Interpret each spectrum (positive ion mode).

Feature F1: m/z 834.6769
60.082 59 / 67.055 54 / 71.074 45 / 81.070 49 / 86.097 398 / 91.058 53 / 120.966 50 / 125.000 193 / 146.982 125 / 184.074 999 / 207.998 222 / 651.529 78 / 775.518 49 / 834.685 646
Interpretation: By mass alone: 86.097 C5H12N+, 67.055 C5H7+, 60.082 C3H10N+. It comes off at 5.4 min.

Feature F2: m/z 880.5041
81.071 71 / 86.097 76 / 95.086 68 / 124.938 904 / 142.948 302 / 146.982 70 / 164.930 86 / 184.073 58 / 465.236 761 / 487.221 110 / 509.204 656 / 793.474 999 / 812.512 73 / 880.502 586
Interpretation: By mass alone: 95.086 C7H11+, 86.097 C5H12N+, 81.071 C6H9+. It comes off at 5.6 min.

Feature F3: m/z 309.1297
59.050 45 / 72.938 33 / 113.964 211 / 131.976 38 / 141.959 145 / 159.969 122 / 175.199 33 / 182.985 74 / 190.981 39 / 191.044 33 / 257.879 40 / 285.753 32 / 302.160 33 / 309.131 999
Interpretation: By mass alone: 59.050 C3H7O+. It comes off at 5.9 min.

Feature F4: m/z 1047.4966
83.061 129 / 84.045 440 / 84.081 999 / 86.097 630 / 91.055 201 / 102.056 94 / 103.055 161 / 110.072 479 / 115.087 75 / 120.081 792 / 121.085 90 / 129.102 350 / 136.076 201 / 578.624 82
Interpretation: By mass alone: 120.081 C8H10N+, 115.087 C5H11N2O+, 110.072 C5H8N3+, 103.055 C8H7+, 102.056 C4H8NO2+, 91.055 C7H7+, 86.097 C5H12N+, 84.081 C5H10N+, 84.045 C4H6NO+, 83.061 C4H7N2+. Commonly read as 120.081 (phenylalanine immonium), 110.072 (histidine immonium), 91.055 (benzyl or tropylium), though other structures fit. It comes off at 6.0 min.

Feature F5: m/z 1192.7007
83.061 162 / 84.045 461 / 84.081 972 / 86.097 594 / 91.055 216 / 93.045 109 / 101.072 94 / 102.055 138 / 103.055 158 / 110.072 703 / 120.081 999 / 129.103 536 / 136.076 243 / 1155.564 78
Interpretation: Tentative composition C56H95N12O16+. What was isolated is the M+1 isotope of that ion. It comes off at 6.0 min.

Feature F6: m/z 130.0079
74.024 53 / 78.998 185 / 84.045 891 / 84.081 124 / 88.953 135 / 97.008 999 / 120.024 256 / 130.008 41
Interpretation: Probably not a sample metabolite as such: aluminium adduct ion, AlC3H5NO3+. It comes off at 7.5 min.

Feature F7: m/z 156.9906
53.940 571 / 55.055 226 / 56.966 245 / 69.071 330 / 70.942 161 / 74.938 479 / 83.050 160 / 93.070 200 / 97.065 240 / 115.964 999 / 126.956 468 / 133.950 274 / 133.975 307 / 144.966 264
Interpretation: Reads as inorganic or metal-containing ion. It comes off at 7.5 min.

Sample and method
Sample origin: Mus musculus
Acquired on: Q Exactive Plus
Sample: latitude and longitude as deposited: 35.19 N, 97.44 W; material: lung tissue; health: influenza; extract: methanol-water then dichloromethane-methanol; method: C8 reverse phase, positive polarity, ddMS2, Q Exactive Plus; treatment: influenza A virus infection
Study: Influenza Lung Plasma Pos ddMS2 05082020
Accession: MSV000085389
